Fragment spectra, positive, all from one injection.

dict(SpectrumId=1, PrecursorCharge="1+", PrecursorMz=509.5037, data={57.071: (12, "C4H9+"), 71.086: (6, "C5H11+"), 89.060: 68, 95.086: (5, "C7H11+"), 109.101: (6, "C8H13+"), 133.086: 37, 253.041: 13, 253.263: 23, 254.248: (100, "C16H32NO+"), 255.253: 7, 271.273: 25, 281.293: 21, 282.280: (95, "C18H36NO+"), 283.280: 7, 299.306: (21, "C18H39N2O+"), 309.107: 31, 365.168: 33, 366.170: 5})
Assignment: [M+H]+ of C32H64N2O2; probably N-[2-(tetradecanoylamino)ethyl]hexadecanamide, CCCCCCCCCCCCCCCC(=O)NCCNC(=O)CCCCCCCCCCCCC or a near isomer. Eluted at 17.8 min. Energy setting: 30.
Structure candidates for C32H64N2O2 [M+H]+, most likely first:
N-[2-(tetradecanoylamino)ethyl]hexadecanamide, CCCCCCCCCCCCCCCC(=O)NCCNC(=O)CCCCCCCCCCCCC 0.75
not listed 0.25

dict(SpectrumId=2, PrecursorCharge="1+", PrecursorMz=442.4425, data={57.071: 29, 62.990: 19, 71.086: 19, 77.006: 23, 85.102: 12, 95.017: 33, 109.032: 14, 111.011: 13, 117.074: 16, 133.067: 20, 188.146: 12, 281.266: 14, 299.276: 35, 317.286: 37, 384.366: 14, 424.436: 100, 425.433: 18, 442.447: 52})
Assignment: Neutral losses: H2O to 424.436. Low-mass fragments fit 85.102 C6H13+, 71.086 C5H11+. Formula: undetermined. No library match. Eluted at 17.8 min. Energy setting: 30.

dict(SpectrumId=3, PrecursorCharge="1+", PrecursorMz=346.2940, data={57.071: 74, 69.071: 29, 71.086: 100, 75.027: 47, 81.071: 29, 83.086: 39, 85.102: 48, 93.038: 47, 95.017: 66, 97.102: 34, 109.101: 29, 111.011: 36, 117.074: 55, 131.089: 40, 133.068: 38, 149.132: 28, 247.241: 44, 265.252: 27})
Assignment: Low-mass fragments fit 109.101 C8H13+, 97.102 C7H13+, 85.102 C6H13+, 83.086 C6H11+, 81.071 C6H9+, 71.086 C5H11+, 69.071 C5H9+. Formula: undetermined. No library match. Eluted at 17.8 min. Energy setting: 30.

dict(SpectrumId=4, PrecursorCharge="1+", PrecursorMz=244.1899, data={57.071: (6, "C4H9+"), 67.055: (6, "C5H7+"), 69.071: (6, "C5H9+"), 74.097: (14, "C4H12N+"), 81.071: (17, "C6H9+"), 83.086: (18, "C6H11+"), 95.086: (21, "C7H11+"), 97.102: (13, "C7H13+"), 107.086: (8, "C8H11+"), 109.101: (11, "C8H13+"), 111.081: (7, "C7H11O+"), 121.101: (7, "C9H13+"), 163.148: (30, "C12H19+ (loss of CH7NO3)"), 180.175: (28, "C12H22N+ (loss of CH2O2 + H2O)"), 181.158: 16, 198.185: 9, 208.168: 11, 226.179: 100})
Assignment: Ion C13H26NO3+, likely [M+H]+ of C13H25NO3; structure open. Class: Fatty Acyls. Eluted at 17.8 min. Energy setting: 30.
Structure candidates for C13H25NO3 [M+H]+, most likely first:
13-amino-13-oxotridecanoic acid, NC(=O)CCCCCCCCCCCC(=O)O (in silico) 0.21
not listed 0.79

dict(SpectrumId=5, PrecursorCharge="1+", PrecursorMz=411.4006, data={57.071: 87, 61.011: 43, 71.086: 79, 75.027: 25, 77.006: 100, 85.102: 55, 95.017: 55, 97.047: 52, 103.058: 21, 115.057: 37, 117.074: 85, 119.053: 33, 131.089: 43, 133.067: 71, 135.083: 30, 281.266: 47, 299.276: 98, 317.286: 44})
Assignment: Low-mass fragments fit 85.102 C6H13+, 71.086 C5H11+. Formula: undetermined. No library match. Eluted at 17.9 min. Energy setting: 30.

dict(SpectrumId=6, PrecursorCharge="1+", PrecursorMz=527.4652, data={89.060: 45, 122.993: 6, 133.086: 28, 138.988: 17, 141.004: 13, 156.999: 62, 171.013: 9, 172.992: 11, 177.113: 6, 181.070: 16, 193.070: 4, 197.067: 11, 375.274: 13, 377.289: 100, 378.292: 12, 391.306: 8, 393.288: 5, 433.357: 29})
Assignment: Low-mass fragments fit 133.086 C6H13O3+, 89.060 C4H9O2+. Possible markers: 133.086 (polyethylene glycol unit), 89.060 (polyethylene glycol unit). Formula: undetermined. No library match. Eluted at 17.9 min. Energy setting: 30.

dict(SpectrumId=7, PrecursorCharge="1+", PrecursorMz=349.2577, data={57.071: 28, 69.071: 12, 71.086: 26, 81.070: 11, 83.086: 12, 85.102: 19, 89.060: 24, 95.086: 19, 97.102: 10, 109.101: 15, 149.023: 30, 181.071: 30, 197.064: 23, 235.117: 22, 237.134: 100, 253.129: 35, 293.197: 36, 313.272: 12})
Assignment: Neutral losses: C4H8 to 293.197. Low-mass fragments fit 109.101 C8H13+, 97.102 C7H13+, 95.086 C7H11+, 89.060 C4H9O2+, 85.102 C6H13+, 83.086 C6H11+, 81.070 C6H9+, 71.086 C5H11+, 69.071 C5H9+. Possible markers: 89.060 (polyethylene glycol unit). Formula: undetermined. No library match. Eluted at 17.9 min. Energy setting: 30.

dict(SpectrumId=8, PrecursorCharge="1+", PrecursorMz=338.3406, data={57.071: (61, "C4H9+"), 69.071: (72, "C5H9+"), 71.086: (52, "C5H11+"), 81.071: (48, "C6H9+"), 83.086: (100, "C6H11+"), 85.102: (31, "C6H13+"), 95.086: (55, "C7H11+"), 97.102: (99, "C7H13+"), 100.076: (32, "C5H10NO+"), 109.101: (44, "C8H13+"), 111.118: (55, "C8H15+"), 114.091: (39, "C6H12NO+"), 121.101: (38, "C9H13+"), 135.117: (51, "C10H15+"), 149.132: 35, 303.304: 48, 321.312: 32, 338.343: (61, "precursor")})
Assignment: Ion C22H44NO+, likely [M+H]+ of C22H43NO; structure open. Class: Fatty Acyls. Eluted at 17.9 min. Energy setting: 30.

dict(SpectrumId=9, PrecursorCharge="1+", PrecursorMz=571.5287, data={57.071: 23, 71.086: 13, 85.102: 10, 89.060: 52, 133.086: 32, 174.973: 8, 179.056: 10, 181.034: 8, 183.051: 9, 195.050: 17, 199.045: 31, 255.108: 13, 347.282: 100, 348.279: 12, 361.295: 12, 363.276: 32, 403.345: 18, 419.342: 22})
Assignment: Low-mass fragments fit 133.086 C6H13O3+, 89.060 C4H9O2+, 85.102 C6H13+, 71.086 C5H11+. Possible markers: 133.086 (polyethylene glycol unit), 89.060 (polyethylene glycol unit). Formula: undetermined. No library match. Eluted at 17.9 min. Energy setting: 30.

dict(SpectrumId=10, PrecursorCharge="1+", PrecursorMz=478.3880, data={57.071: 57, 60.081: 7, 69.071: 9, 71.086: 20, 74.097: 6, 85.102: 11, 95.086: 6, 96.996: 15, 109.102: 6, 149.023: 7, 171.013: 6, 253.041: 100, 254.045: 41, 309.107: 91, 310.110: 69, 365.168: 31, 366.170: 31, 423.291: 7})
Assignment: Low-mass fragments fit 109.102 C8H13+, 95.086 C7H11+, 85.102 C6H13+, 74.097 C4H12N+, 71.086 C5H11+, 60.081 C3H10N+. Formula: undetermined. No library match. Eluted at 17.9 min. Energy setting: 30.

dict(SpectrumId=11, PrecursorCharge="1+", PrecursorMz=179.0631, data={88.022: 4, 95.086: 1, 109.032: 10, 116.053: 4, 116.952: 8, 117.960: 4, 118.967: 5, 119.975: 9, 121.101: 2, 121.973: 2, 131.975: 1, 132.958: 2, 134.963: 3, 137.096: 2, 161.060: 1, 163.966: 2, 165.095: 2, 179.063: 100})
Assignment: Formula: undetermined. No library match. Eluted at 17.9 min. Energy setting: 30.

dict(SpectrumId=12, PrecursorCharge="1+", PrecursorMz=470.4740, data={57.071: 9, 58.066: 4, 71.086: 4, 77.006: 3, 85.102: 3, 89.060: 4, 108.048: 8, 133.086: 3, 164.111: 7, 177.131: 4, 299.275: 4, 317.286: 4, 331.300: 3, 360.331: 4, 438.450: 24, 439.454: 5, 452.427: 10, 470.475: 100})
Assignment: Neutral losses: CH4O to 438.450. Low-mass fragments fit 89.060 C4H9O2+, 85.102 C6H13+, 71.086 C5H11+, 58.066 C3H8N+. Possible markers: 89.060 (polyethylene glycol unit). Formula: undetermined. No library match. Eluted at 17.9 min. Energy setting: 30.

dict(SpectrumId=13, PrecursorCharge="1+", PrecursorMz=199.1798, data={69.071: (25, "C5H9+"), 73.040: (58, "C2H5N2O+"), 74.097: (83, "C4H12N+"), 81.071: (15, "C6H9+"), 83.086: (17, "C6H11+"), 85.065: (9, "C5H9O+"), 95.086: (13, "C7H11+"), 100.076: (37, "C5H10NO+ (loss of C6H13N)"), 104.948: 20, 106.964: 80, 111.118: (12, "C8H15+ (loss of C3H8N2O)"), 120.980: 10, 134.958: 36, 152.970: 54, 163.148: 10, 166.984: 11, 185.030: 40, 199.181: (100, "precursor")})
Assignment: Ion C11H23N2O+, likely [M+H]+ of C11H22N2O; structure open. A better scan would help confirm this. Eluted at 17.9 min. Energy setting: 30.

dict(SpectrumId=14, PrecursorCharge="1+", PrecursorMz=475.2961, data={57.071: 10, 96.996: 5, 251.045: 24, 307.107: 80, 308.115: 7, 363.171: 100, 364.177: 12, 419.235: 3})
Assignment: Best ion formula, uncertain: C28H44O4P+. This spectrum alone may not be enough to confirm it. Eluted at 17.9 min. Energy setting: 30.

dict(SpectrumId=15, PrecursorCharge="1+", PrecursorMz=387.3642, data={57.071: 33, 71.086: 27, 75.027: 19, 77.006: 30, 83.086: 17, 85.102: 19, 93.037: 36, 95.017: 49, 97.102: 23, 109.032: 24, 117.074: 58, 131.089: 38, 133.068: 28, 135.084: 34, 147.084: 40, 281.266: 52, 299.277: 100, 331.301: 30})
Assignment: Low-mass fragments fit 97.102 C7H13+, 85.102 C6H13+, 83.086 C6H11+, 71.086 C5H11+. Formula: undetermined. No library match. Eluted at 17.9 min. Energy setting: 30.

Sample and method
Source: Homo sapiens
Instrument: Agilent 6545 QTOF
Sample: extract: 80% methanol; genotype: KDM2B knockdown (shKDM2B); strain: MDA-MB-231; material: breast cancer cells; chromatography: Reversed phase; Agilent InfityLab Poroshell 120 SB-C18 (100 x 2.1mm, 2.7um)
Title: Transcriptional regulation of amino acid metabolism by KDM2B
